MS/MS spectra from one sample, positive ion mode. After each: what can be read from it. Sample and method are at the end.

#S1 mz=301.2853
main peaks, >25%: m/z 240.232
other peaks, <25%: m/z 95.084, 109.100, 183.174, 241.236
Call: [M+H]+ of C17H36N2O2; probably lauramidopropyl dimethylamine oxide, CCCCCCCCCCCC(=O)NCCC[N+](C)(C)[O-] or a near isomer. (p = 0.76). Retention time: 380 s.
Annotated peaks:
- 240.232 C15H30NO+ (loss of C2H7NO)
- 183.174 C12H23O+ (loss of C5H14N2O)
- 109.100 C8H13+ (loss of C9H24N2O2)
- 95.084 C7H11+
Candidates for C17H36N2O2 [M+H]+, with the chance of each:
- lauramidopropyl dimethylamine oxide, CCCCCCCCCCCC(=O)NCCC[N+](C)(C)[O-], p=0.76
- not listed, p=0.24

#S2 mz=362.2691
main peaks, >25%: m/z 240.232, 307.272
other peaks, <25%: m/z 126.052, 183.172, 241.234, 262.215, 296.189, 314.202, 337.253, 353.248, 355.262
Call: Best ion formula, uncertain: C20H37NNaO3+. Another ion of the same compound would help confirm this. (p = 0.85). Retention time: 374 s.
Annotated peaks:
- 240.232 C15H30NO+ (loss of C5H7NaO2)
- 183.172 C12H23O+ (loss of C8H14NNaO2)
- 126.052 C4H9NNaO2+

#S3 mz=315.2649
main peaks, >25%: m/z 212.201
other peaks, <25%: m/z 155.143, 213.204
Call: Tentatively 2-[3-(decanoylamino)propyl-dimethylazaniumyl]acetate, CCCCCCCCCC(=O)NCCC[N+](C)(C)CC(=O)[O-] (C17H34N2O3, [M+H]+). (p = 0.54). Retention time: 326 s.
Annotated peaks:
- 212.201 C13H26NO+ (loss of C4H9NO2)
- 155.143 C10H19O+ (loss of C7H16N2O2)
Candidates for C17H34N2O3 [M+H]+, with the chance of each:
- 2-[3-(decanoylamino)propyl-dimethylazaniumyl]acetate, CCCCCCCCCC(=O)NCCC[N+](C)(C)CC(=O)[O-], p=0.54
- not listed, p=0.46

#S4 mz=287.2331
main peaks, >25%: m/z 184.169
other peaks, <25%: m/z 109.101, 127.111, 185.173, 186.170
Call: Likely carboxymethyl-dimethyl-[3-(octanoylamino)propyl]azanium, CCCCCCCC(=O)NCCC[N+](C)(C)CC(=O)[O-] (C15H30N2O3, [M+H]+). (p = 0.82). Retention time: 269 s.
Annotated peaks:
- 184.169 C11H22NO+ from *CCCNC(=O)CCCCCCC
- 127.111 C8H15O+ from *C(=O)CCCCCCC
- 109.101 C8H13+ (loss of C7H18N2O3)
Candidates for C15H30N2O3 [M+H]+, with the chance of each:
- carboxymethyl-dimethyl-[3-(octanoylamino)propyl]azanium, CCCCCCCC(=O)NCCC[N+](C)(C)CC(=O)[O-], p=0.82
- not listed, p=0.18

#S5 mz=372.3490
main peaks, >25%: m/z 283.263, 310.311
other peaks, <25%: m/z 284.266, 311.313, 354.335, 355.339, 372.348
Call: C22H46NO3+; most likely C22H45NO3 as [M+H]+. No structure assigned. (p = 0.82). Retention time: 500 s.
Annotated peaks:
- 372.348 precursor
- 354.335 C22H44NO2+ (loss of H2O)
- 310.311 C20H40NO+ (loss of C2H6O2)
- 283.263 C18H35O2+ (loss of C4H11NO)
Candidates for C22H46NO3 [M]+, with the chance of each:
- 2-hexadecanoyloxyethyl-(2-hydroxyethyl)-dimethylazanium, CCCCCCCCCCCCCCCC(=O)OCC[N+](C)(C)CCO, p=0.11
- not listed, p=0.89

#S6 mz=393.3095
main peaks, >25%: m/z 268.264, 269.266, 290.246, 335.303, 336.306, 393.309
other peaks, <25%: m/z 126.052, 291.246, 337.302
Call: [M+Na]+ of C21H42N2O3; probably Myristamidopropyl betaine, CCCCCCCCCCCCCC(=O)NCCC[N+](C)(C)CC(=O)[O-] or a near isomer. Likely class: Carboxylic acids and derivatives. (p = 0.71). Retention time: 419 s.
Annotated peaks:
- 393.309 precursor
- 291.246 C18H31N2O+ (loss of C3H11NaO2)
- 268.264 C17H34NO+ (loss of C4H8NNaO2)
- 126.052 C4H9NNaO2+
Candidates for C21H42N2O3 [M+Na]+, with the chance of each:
- Myristamidopropyl betaine, CCCCCCCCCCCCCC(=O)NCCC[N+](C)(C)CC(=O)[O-], p=0.71
- not listed, p=0.29

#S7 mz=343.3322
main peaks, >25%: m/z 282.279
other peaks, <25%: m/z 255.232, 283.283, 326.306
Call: C20H43N2O2+; most likely C20H42N2O2 as [M+H]+. No structure assigned. (p = 0.99). Retention time: 455 s.
Annotated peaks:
- 326.306 C20H40NO2+ (loss of NH3)
- 282.279 C18H36NO+ (loss of C2H7NO)
- 255.232 C16H31O2+ (loss of C4H12N2)
Candidates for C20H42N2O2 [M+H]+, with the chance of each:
- N-[2-(2-hydroxyethylamino)ethyl]hexadecanamide, CCCCCCCCCCCCCCCC(=O)NCCNCCO, p=0.30
- CCCCCCCCCCCCCCCC(=O)N(CCN)CCO (in silico), p=0.09
- not listed, p=0.61

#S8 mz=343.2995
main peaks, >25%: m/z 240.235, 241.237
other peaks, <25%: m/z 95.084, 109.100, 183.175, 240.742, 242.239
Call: Composition C19H39N2O3+; not identified further. Some main peaks are unassigned, so the spectrum may be mixed. Retention time: 374 s.

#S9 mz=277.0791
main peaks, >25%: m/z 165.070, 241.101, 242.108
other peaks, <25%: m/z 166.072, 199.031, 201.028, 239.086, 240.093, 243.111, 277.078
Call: Likely (2-Chlorophenyl)diphenylmethanol, OC(c1ccccc1)(c1ccccc1)c1ccccc1Cl (C19H15ClO, [M+H-H2O]+). (p = 0.76). Retention time: 350 s.
Annotated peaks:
- 277.078 precursor
- 241.101 C19H13+ (loss of HCl)
- 199.031 C13H8Cl+ (loss of C6H6)
- 165.070 C13H9+ (loss of C6H5Cl)
Candidates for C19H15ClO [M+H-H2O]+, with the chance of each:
- (2-Chlorophenyl)diphenylmethanol, OC(c1ccccc1)(c1ccccc1)c1ccccc1Cl, p=0.76
- not listed, p=0.24

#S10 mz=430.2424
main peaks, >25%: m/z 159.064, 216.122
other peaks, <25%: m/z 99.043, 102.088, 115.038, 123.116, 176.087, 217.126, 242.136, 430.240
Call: Likely COC(=O)CCC(=O)OCCN1C(C)(C)CC(OC(=O)CCC(=O)OC)CC1(C)C (C21H35NO8, [M+H]+). (p = 0.78). Retention time: 248 s.
Annotated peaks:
- 430.240 precursor
- 242.136 C12H20NO4+ (loss of C9H16O4)
- 216.122 C10H18NO4+
- 159.064 C7H11O4+ from *CCOC(=O)CCC(=O)OC
- 123.116 C9H15+
- 115.038 C5H7O3+ from *C(=O)CCC(=O)OC
- 99.043 C5H7O2+
Candidates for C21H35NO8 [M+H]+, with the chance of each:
- COC(=O)CCC(=O)OCCN1C(C)(C)CC(OC(=O)CCC(=O)OC)CC1(C)C, p=0.78
- not listed, p=0.22

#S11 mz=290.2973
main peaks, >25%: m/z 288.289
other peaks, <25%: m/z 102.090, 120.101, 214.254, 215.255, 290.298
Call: Best ion formula, uncertain: C17H38NO2+. The selected precursor is its M+2 isotope peak. (p = 0.59). Retention time: 380 s.

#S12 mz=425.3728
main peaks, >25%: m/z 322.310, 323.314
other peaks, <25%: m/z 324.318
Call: [M+H]+ of C25H48N2O3; a weak lead is CCCCCCCCC=CCCCCCCCC(=O)NCCC[N+](C)(C)CC(=O)[O-] or something close to it. (p = 0.69). Retention time: 479 s.
Annotated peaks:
- 322.310 C21H40NO+ (loss of C4H9NO2)
Candidates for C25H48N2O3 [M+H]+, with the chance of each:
- CCCCCCCCC=CCCCCCCCC(=O)NCCC[N+](C)(C)CC(=O)[O-], p=0.69
- not listed, p=0.31

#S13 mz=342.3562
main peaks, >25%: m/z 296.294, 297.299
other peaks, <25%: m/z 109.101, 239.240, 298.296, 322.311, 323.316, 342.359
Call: [M+H]+ of C21H44N2O; a weak lead is N-[3-(dimethylamino)propyl]hexadecanamide, CCCCCCCCCCCCCCCC(=O)NCCCN(C)C or something close to it. The selected precursor is its M+1 isotope peak. (p = 0.69). Retention time: 474 s.

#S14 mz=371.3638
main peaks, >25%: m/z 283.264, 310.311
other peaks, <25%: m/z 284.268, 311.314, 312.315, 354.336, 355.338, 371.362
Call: C22H47N2O2+; most likely C22H46N2O2 as [M+H]+. No structure assigned. (p = 0.99). Retention time: 498 s.
Annotated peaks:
- 371.362 precursor
- 354.336 C22H44NO2+ (loss of NH3)
- 310.311 C20H40NO+ (loss of C2H7NO)
- 283.264 C18H35O2+ (loss of C4H12N2)
Candidates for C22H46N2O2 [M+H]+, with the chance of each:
- N-[2-(2-hydroxyethylamino)ethyl]octadecanamide, CCCCCCCCCCCCCCCCCC(=O)NCCNCCO, p=0.30
- N-(2-aminoethyl)-N-(2-hydroxyethyl)octadecanamide, CCCCCCCCCCCCCCCCCC(=O)N(CCN)CCO, p=0.03
- not listed, p=0.67

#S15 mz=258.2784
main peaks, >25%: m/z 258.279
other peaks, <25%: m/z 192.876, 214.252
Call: Composition C16H36NO+; not identified further. A better scan would help confirm this. (p = 0.98). Retention time: 392 s.
Annotated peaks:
- 258.279 precursor
- 214.252 C14H32N+ (loss of C2H4O)

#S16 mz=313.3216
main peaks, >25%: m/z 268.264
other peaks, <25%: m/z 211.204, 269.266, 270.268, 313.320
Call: [M+H]+ of C19H40N2O; probably N-[3-(dimethylamino)propyl]tetradecanamide, CCCCCCCCCCCCCC(=O)NCCCN(C)C or a near isomer. (p = 0.81). Retention time: 426 s.
Annotated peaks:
- 313.320 precursor
- 268.264 C17H34NO+ (loss of C2H7N)
Candidates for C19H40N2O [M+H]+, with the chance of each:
- N-[3-(dimethylamino)propyl]tetradecanamide, CCCCCCCCCCCCCC(=O)NCCCN(C)C, p=0.81
- not listed, p=0.19

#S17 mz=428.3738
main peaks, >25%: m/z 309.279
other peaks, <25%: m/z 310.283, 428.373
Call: [M]+ of C25H50NO4; a weak lead is CCCCCCCCC=CCCCCCCCC(=O)OCC[N+](C)(CCO)CCO or something close to it. (p = 0.59). Retention time: 500 s.
Annotated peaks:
- 428.373 precursor
- 309.279 C20H37O2+ (loss of C5H13NO2)
Candidates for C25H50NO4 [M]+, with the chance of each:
- CCCCCCCCC=CCCCCCCCC(=O)OCC[N+](C)(CCO)CCO, p=0.59
- not listed, p=0.41

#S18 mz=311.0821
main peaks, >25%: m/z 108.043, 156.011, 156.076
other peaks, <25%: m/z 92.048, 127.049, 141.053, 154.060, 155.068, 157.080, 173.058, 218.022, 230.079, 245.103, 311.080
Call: Likely Sulfadimethoxine, COc1cc(NS(=O)(=O)c2ccc(N)cc2)nc(OC)n1 (C12H14N4O4S, [M+H]+). (p = 0.78). Retention time: 285 s.
Annotated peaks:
- 311.080 precursor
- 245.103 C12H13N4O2+ (loss of H2O2S)
- 218.022 C6H8N3O4S+ from *S(=O)(=O)Nc1cc(OC)nc(OC)n1
- 156.076 C6H10N3O2+ from *Nc1cc(OC)nc(OC)n1
- 156.011 C6H6NO2S+ from *S(=O)(=O)c1ccc(N)cc1
- 154.060 C6H8N3O2+ from *Nc1cc(OC)nc(OC)n1
- 108.043 C6H6NO+
- 92.048 C6H6N+ from *c1ccc(N)cc1
Candidates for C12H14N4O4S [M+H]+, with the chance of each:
- Sulfadimethoxine, COc1cc(NS(=O)(=O)c2ccc(N)cc2)nc(OC)n1, p=0.78
- sulphamoprine, COc1cc(OC)nc(NS(=O)(=O)c2ccc(N)cc2)n1, p=0.09
- Sulfadoxine, COc1ncnc(NS(=O)(=O)c2ccc(N)cc2)c1OC, p=0.05
- not listed, p=0.08

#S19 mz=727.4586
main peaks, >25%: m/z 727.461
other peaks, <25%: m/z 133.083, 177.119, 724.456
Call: Best ion formula, uncertain: C37H68NaO12+. Another ion of the same compound would help confirm this. Retention time: 502 s.

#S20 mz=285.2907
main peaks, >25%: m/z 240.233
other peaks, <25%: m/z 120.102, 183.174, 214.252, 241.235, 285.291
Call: [M+H]+ of C17H36N2O; probably N-[3-(Dimethylamino)propyl]dodecanamide, CCCCCCCCCCCC(=O)NCCCN(C)C or a near isomer. (p = 0.90). Retention time: 380 s.
Annotated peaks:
- 285.291 precursor
- 240.233 C15H30NO+ (loss of C2H7N)
- 214.252 C14H32N+ (loss of C3H5NO)
- 183.174 C12H23O+ (loss of C5H14N2)
Candidates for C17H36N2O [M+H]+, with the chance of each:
- N-[3-(Dimethylamino)propyl]dodecanamide, CCCCCCCCCCCC(=O)NCCCN(C)C, p=0.90
- not listed, p=0.10

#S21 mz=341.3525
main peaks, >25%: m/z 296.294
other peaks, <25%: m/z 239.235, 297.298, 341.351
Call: [M+H]+ of C21H44N2O; probably N-[3-(dimethylamino)propyl]hexadecanamide, CCCCCCCCCCCCCCCC(=O)NCCCN(C)C or a near isomer. (p = 0.74). Retention time: 471 s.
Annotated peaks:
- 341.351 precursor
- 296.294 C19H38NO+ (loss of C2H7N)
Candidates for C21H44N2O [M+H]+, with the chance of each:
- N-[3-(dimethylamino)propyl]hexadecanamide, CCCCCCCCCCCCCCCC(=O)NCCCN(C)C, p=0.74
- not listed, p=0.26

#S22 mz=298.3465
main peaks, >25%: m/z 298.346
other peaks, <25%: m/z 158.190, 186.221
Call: Composition C20H44N+; not identified further. Likely class: Organonitrogen compounds. (p = 1.00). Retention time: 487 s.
Annotated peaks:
- 298.346 precursor
- 186.221 C12H28N+ (loss of C8H16)
- 158.190 C10H24N+ (loss of C10H20)

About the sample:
Source given for the study: Homo sapiens
Acquired on: maXis
Run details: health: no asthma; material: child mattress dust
Data set: Mattress Dust
Accession: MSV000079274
